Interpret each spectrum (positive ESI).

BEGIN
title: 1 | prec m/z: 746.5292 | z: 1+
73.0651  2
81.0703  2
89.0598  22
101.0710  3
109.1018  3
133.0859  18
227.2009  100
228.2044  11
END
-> Tentatively CCCCCCCCCCCC(=O)OCCOCCOCCOCCOCCOCCOCCOCCOCCOCCOCCOCCO or a related isomer (C36H72O14, [M+NH4]+). Likely class: Fatty Acyls. RT = 320 s.
Fragment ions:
  89.0598 = C4H9O2+
  133.0859 = C6H13O3+
  227.2009 = C14H27O2+
Chance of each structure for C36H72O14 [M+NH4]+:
  CCCCCCCCCCCC(=O)OCCOCCOCCOCCOCCOCCOCCOCCOCCOCCOCCOCCO (70%)
  not listed (30%)

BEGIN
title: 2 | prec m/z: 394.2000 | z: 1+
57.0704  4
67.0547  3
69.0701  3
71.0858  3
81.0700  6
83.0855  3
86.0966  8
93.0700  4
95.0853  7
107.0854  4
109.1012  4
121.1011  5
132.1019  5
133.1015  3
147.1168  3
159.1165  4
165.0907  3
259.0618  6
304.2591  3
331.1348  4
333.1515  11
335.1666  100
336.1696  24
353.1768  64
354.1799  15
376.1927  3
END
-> Fragments with one fitting formula: 95.0853 C7H11+, 86.0966 C5H12N+, 81.0700 C6H9+. Formula: undetermined. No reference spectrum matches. RT = 318 s

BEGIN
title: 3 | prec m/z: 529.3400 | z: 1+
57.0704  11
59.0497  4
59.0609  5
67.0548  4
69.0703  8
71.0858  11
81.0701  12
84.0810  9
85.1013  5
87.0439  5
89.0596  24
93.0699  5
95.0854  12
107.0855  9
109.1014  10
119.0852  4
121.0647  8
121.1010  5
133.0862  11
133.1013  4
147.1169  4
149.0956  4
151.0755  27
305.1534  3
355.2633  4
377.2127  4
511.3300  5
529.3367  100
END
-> Mass differences fit H2O to 511.3300. Fragments with one fitting formula: 147.1169 C11H15+, 133.1013 C10H13+, 121.1010 C9H13+, 119.0852 C9H11+, 109.1014 C8H13+, 107.0855 C8H11+, 95.0854 C7H11+, 93.0699 C7H9+, 89.0596 C4H9O2+, 87.0439 C4H7O2+, 85.1013 C6H13+, 84.0810 C5H10N+, 81.0701 C6H9+, 71.0858 C5H11+, 69.0703 C5H9+, 67.0548 C5H7+, 59.0609 C2H7N2+, 59.0497 C3H7O+, 57.0704 C4H9+. Tentative formulas, best first: C27H50N2O6P+ (score 0.12, explains 100%). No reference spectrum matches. RT = 319 s

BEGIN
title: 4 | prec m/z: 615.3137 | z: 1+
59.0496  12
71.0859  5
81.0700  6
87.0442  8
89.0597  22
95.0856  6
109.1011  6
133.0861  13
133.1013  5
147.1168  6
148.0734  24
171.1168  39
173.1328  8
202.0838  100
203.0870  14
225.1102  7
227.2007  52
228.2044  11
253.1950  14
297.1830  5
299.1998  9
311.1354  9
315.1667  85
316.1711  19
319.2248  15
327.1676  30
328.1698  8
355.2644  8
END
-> Ion C33H44N4NaO6+, likely [M+Na]+ of C33H44N4O6; structure open. RT = 322 s.
Fragment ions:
  59.0496 = C3H7O+
  71.0859 = C5H11+
  81.0700 = C6H9+
  87.0442 = C4H7O2+
  95.0856 = C7H11+
  109.1011 = C8H13+
  133.1013 = C10H13+
  147.1168 = C11H15+
  148.0734 = C7H11NNaO+
  171.1168 = C13H15+
  173.1328 = C13H17+
  202.0838 = C10H13NNaO2+
  227.2007 = C14H27O2+
  253.1950 = C19H25+
  355.2644 = C24H35O2+
Chance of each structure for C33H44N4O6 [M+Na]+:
  Urobilinogen, CCC1=C(C)C(Cc2[nH]c(Cc3[nH]c(CC4NC(=O)C(C)=C4CC)c(C)c3CCC(=O)O)c(CCC(=O)O)c2C)NC1=O (30%)
  not listed (70%)

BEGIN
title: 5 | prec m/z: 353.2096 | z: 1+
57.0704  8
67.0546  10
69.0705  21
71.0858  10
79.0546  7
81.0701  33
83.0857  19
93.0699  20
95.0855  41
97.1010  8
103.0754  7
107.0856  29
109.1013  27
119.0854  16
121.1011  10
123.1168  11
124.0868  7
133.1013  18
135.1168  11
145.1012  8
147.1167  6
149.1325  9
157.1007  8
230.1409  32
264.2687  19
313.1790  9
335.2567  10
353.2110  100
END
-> Ion C21H30NaO3+, likely [M+Na]+ of C21H30O3; structure open. RT = 321 s.
Fragment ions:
  57.0704 = C4H9+
  67.0546 = C5H7+
  69.0705 = C5H9+
  71.0858 = C5H11+
  79.0546 = C6H7+
  81.0701 = C6H9+
  83.0857 = C6H11+
  93.0699 = C7H9+
  95.0855 = C7H11+
  97.1010 = C7H13+
  103.0754 = C5H11O2+
  107.0856 = C8H11+
  109.1013 = C8H13+
  119.0854 = C9H11+
  121.1011 = C9H13+
  123.1168 = C9H15+
  133.1013 = C10H13+
  135.1168 = C10H15+
  145.1012 = C11H13+
  147.1167 = C11H15+
  149.1325 = C11H17+
  157.1007 = C12H13+
  353.2110 = C21H30NaO3+ (precursor)

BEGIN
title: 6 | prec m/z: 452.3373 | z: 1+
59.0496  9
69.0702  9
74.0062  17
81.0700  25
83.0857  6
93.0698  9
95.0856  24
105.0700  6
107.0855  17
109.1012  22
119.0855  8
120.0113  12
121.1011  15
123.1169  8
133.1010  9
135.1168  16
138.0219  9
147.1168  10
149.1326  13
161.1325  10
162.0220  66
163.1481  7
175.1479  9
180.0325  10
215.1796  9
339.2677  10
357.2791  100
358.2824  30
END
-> Ion C26H46NO5+, likely [M+NH4]+ of C26H42O5; structure open. Likely class: Steroids and steroid derivatives. A better scan would help confirm this. RT = 319 s.
Fragment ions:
  59.0496 = C3H7O+
  69.0702 = C5H9+
  81.0700 = C6H9+
  83.0857 = C6H11+
  93.0698 = C7H9+
  95.0856 = C7H11+
  105.0700 = C8H9+
  107.0855 = C8H11+
  109.1012 = C8H13+
  119.0855 = C9H11+
  121.1011 = C9H13+
  123.1169 = C9H15+
  133.1010 = C10H13+
  135.1168 = C10H15+
  147.1168 = C11H15+
  149.1326 = C11H17+
  161.1325 = C12H17+
  163.1481 = C12H19+
  175.1479 = C13H19+
  215.1796 = C16H23+
  339.2677 = C24H35O+
  357.2791 = C24H37O2+ (loss of C2H9NO3)
Chance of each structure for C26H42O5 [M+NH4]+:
  CC(=O)OC1CC2CC(O)CCC2(C)C2CCC3(C)C(C(C)CCC(=O)O)CCC3C12 (10%)
  CC(=O)OC1CC2C(CCC3CC(O)CCC32C)C2CCC(C(C)CCC(=O)O)C12C (5%)
  not listed (85%)

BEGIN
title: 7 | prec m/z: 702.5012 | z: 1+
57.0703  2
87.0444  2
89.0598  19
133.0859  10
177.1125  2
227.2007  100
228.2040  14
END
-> [M+NH4]+ of C34H68O13; probably CCCCCCCCCCCC(=O)OCCOCCOCCOCCOCCOCCOCCOCCOCCOCCOCCO or a near isomer. Likely class: Fatty Acyls. RT = 320 s.
Fragment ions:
  89.0598 = C4H9O2+
  133.0859 = C6H13O3+
  227.2007 = C14H27O2+
Chance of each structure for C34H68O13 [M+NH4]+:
  CCCCCCCCCCCC(=O)OCCOCCOCCOCCOCCOCCOCCOCCOCCOCCOCCO (75%)
  not listed (25%)

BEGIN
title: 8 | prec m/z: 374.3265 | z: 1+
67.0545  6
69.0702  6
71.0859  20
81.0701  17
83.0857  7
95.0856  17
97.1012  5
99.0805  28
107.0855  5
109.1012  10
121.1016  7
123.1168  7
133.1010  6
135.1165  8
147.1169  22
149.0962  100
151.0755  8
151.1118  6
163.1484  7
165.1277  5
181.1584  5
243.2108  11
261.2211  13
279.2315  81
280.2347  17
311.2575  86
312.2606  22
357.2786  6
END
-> Ion C21H44NO4+, likely [M+NH4]+ of C21H40O4; structure open. RT = 318 s.
Fragment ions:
  67.0545 = C5H7+
  69.0702 = C5H9+
  71.0859 = C5H11+
  81.0701 = C6H9+
  83.0857 = C6H11+
  95.0856 = C7H11+
  97.1012 = C7H13+
  99.0805 = C6H11O+
  107.0855 = C8H11+
  109.1012 = C8H13+
  121.1016 = C9H13+
  123.1168 = C9H15+
  133.1010 = C10H13+
  135.1165 = C10H15+
  147.1169 = C11H15+
  149.0962 = C10H13O+
  151.0755 = C9H11O2+
  151.1118 = C10H15O+
  163.1484 = C12H19+
  165.1277 = C11H17O+
  181.1584 = C12H21O+
  243.2108 = C18H27+
  261.2211 = C18H29O+
  279.2315 = C18H31O2+ (loss of C3H13NO2)
  311.2575 = C19H35O3+ (loss of C2H9NO)

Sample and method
Organism or sample type: Rattus norvegicus
Acquired on: Q Exactive
Preparation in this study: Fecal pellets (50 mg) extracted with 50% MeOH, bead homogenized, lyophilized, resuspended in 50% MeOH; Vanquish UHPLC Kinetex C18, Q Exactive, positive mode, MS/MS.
Material: feces
Study: ONR RatStudy
Tags: Sleep Deprivation
Repository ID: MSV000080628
